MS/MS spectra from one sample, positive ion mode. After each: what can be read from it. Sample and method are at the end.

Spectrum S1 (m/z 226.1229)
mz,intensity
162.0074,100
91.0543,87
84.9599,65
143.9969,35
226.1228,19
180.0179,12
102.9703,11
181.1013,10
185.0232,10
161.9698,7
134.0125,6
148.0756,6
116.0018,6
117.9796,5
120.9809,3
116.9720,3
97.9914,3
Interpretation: Ion formula probably C15H16NO+. Some main peaks are unassigned, so the spectrum may be mixed. RT = 4.2 min

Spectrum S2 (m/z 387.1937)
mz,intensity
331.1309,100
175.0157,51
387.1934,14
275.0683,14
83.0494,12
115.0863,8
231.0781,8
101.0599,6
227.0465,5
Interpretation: Ion formula probably C21H27N2O5+. A better scan would help confirm this. RT = 4.4 min

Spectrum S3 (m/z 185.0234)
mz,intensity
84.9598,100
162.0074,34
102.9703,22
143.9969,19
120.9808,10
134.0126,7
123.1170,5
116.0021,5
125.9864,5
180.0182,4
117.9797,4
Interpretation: Reads as calcium adduct ion (CaC5H9N2O3+). RT = 3.7 min

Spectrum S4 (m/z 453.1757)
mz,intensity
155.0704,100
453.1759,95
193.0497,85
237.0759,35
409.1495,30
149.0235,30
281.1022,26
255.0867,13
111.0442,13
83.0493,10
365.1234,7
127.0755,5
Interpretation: [M+H]+ of C22H28O10; a weak lead is O=C1CCCCC(=O)OCCOCCOC(=O)c2cccc(c2)C(=O)OCCOCCO1 or something close to it. Likely class: Carboxylic acids and derivatives. RT = 3.9 min.
Ranked candidates for C22H28O10 [M+H]+: O=C1CCCCC(=O)OCCOCCOC(=O)c2ccccc2C(=O)OCCOCCO1 (0.30); O=C1CCCCC(=O)OCCOCCOC(=O)c2cccc(c2)C(=O)OCCOCCO1 (0.23); O=C1CCCCC(=O)OCCOCCOC(=O)c2ccc(cc2)C(=O)OCCOCCO1 (in silico) (0.03); something else (0.44)
Peak assignments: 83.0493 = C5H7O+; 111.0442 = C6H7O2+; 127.0755 = C7H11O2+; 149.0235 = C8H5O3+; 155.0704 = C8H11O3+; 193.0497 = C10H9O4+; 237.0759 = C12H13O5+; 255.0867 = C12H15O6+; 281.1022 = C14H17O6+; 365.1234 = C18H21O8+; 409.1495 = C20H25O9+; 453.1759 = precursor

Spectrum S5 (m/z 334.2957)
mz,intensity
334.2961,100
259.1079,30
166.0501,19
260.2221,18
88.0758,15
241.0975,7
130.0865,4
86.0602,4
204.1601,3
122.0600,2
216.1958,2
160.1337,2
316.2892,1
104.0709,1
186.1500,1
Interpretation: Likely formula C18H39NO4 ([M+H]+, ion C18H40NO4+). RT = 4.0 min

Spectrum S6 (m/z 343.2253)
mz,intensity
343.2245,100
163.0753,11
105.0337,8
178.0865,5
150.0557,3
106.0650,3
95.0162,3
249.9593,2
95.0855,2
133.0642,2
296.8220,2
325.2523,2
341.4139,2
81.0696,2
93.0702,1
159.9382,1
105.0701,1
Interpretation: By mass alone: 106.0650 C7H8N+, 105.0701 C8H9+, 95.0855 C7H11+, 93.0702 C7H9+, 81.0696 C6H9+. RT = 4.5 min

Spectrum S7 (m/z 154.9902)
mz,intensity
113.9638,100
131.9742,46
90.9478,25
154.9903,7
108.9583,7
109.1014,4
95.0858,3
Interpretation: Reads as iron adduct ion (FeC4H7N2O+). RT = 4.2 min

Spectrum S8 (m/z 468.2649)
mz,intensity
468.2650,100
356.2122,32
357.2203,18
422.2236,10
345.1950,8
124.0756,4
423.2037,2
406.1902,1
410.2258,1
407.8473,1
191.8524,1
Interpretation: Mass differences fit C2H6O to 422.2236. Ranked ion formulas (unconfirmed): C30H34N3O2+, score 0.65. Top candidate: [M+H]+ of C30H33N3O2. If C30H34N3O2+: peaks explained: 422.2236 C28H28N3O+, 356.2122 C24H26N3+, 345.1950 C23H25N2O+, 124.0756 C7H10NO+. RT = 3.7 min

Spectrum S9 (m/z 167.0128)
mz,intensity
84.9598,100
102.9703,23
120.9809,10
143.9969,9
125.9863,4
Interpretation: Likely inorganic or metal-containing ion. RT = 4.6 min

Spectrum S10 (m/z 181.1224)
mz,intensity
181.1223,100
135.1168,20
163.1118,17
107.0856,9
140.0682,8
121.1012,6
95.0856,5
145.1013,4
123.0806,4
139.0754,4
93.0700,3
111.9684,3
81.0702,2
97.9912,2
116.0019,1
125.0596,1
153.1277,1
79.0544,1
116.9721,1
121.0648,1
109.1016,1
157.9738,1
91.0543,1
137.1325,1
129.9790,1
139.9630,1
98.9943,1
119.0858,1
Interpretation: Tentatively Dihydroactinidiolide, CC1(C)CCCC2(C)OC(=O)C=C12 (C11H16O2, [M+H]+). Likely class: Benzofurans. RT = 3.7 min.
Ranked candidates for C11H16O2 [M+H]+: Dihydroactinidiolide, CC1(C)CCCC2(C)OC(=O)C=C12 (0.67); something else (0.33)
Peak assignments: 79.0544 = C6H7+; 81.0702 = C6H9+; 91.0543 = C7H7+; 93.0700 = C7H9+; 95.0856 = C7H11+; 107.0856 = C8H11+; 109.1016 = C8H13+; 121.0648 = C8H9O+; 121.1012 = C9H13+; 123.0806 = C8H11O+; 125.0596 = C7H9O2+; 135.1168 = C10H15+; 137.1325 = C10H17+; 139.0754 = C8H11O2+; 145.1013 = C11H13+; 153.1277 = C10H17O+; 163.1118 = C11H15O+; 181.1223 = precursor

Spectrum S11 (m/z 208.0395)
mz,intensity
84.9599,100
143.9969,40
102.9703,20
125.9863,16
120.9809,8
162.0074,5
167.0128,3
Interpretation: Reads as calcium adduct ion (CaC7H10N3O2+). RT = 3.8 min

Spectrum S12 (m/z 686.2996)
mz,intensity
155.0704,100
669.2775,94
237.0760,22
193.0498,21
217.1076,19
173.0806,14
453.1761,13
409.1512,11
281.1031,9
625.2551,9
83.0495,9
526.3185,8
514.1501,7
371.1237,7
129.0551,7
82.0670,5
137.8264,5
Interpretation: Likely formula C32H44O15 ([M+NH4]+, ion C32H48NO15+). Likely class: Carboxylic acids and derivatives. RT = 4.4 min.
Ranked candidates for C32H44O15 [M+NH4]+: O=C1CCCCC(=O)OCCOCCOC(=O)c2ccc(cc2)C(=O)OCCOCCOC(=O)CCCCC(=O)OCCOCCO1 (in silico) (0.06); O=C1CCCCC(=O)OCCOCCOC(=O)c2ccccc2C(=O)OCCOCCOC(=O)CCCCC(=O)OCCOCCO1 (in silico) (0.05); O=C1CCCCC(=O)OCCOCCOC(=O)c2cccc(c2)C(=O)OCCOCCOC(=O)CCCCC(=O)OCCOCCO1 (in silico) (0.04); something else (0.85)
Peak assignments: 83.0495 = C5H7O+; 129.0551 = C6H9O3+; 155.0704 = C8H11O3+; 173.0806 = C8H13O4+; 193.0498 = C10H9O4+; 217.1076 = C10H17O5+; 237.0760 = C12H13O5+; 281.1031 = C14H17O6+; 409.1512 = C20H25O9+; 453.1761 = C22H29O10+; 669.2775 = C32H45O15+

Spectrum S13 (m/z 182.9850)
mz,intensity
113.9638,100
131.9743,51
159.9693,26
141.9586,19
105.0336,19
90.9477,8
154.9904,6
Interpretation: Likely inorganic or metal-containing ion. RT = 4.4 min

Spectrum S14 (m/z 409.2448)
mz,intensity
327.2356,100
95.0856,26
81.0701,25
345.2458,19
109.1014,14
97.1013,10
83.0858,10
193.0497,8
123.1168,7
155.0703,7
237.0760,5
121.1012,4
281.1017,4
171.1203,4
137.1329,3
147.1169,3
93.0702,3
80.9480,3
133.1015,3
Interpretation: By mass alone: 155.0703 C8H11O3+, 123.1168 C9H15+, 109.1014 C8H13+, 97.1013 C7H13+, 95.0856 C7H11+, 83.0858 C6H11+, 81.0701 C6H9+. RT = 4.0 min

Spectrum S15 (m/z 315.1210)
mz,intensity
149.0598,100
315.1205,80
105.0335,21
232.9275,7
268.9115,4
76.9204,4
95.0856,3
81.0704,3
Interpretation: Ranked ion formulas (unconfirmed): C11H24O8P+, score 0.35; C16H20NaO5+, score 0.13. RT = 4.1 min

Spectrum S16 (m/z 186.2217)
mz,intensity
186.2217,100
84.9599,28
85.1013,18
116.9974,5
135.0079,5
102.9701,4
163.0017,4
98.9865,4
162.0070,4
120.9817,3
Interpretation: Ion formula C12H28N+; adduct and structure open. RT = 4.1 min

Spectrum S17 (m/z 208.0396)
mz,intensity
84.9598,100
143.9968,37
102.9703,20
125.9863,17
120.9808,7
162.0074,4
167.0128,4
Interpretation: Reads as calcium adduct ion (CaC7H10N3O2+). RT = 4.8 min

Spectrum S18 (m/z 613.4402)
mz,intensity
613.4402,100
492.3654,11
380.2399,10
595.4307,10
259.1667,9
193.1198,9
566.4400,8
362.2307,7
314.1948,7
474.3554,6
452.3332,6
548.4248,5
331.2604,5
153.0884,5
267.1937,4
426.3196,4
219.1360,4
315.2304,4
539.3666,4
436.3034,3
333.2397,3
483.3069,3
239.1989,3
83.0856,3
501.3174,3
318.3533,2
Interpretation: Mass differences fit H2O to 595.4307. By mass alone: 83.0856 C6H11+. Ranked ion formulas (unconfirmed): C31H62N2NaO8+, score 0.09. RT = 4.3 min

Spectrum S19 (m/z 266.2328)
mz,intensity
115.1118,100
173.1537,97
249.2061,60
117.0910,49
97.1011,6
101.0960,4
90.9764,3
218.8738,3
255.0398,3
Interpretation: Tentatively Tri(propylene glycol) butyl ether, CCCCOCC(C)OCC(C)OCC(C)O (C13H28O4, [M+NH4]+). Likely class: Organooxygen compounds. RT = 3.8 min.
Ranked candidates for C13H28O4 [M+NH4]+: Tri(propylene glycol) butyl ether, CCCCOCC(C)OCC(C)OCC(C)O (0.58); 3-[3-(3-butoxypropoxy)propoxy]propan-1-ol, CCCCOCCCOCCCOCCCO (0.08); something else (0.34)
Peak assignments: 97.1011 = C7H13+; 101.0960 = C6H13O+; 115.1118 = C7H15O+; 117.0910 = C6H13O2+; 173.1537 = C10H21O2+; 249.2061 = C13H29O4+

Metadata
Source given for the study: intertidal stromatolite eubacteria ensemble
Acquired on: Q Exactive
Preparation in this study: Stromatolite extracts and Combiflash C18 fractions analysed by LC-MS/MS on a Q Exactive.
Setting: intertidal pool
Study: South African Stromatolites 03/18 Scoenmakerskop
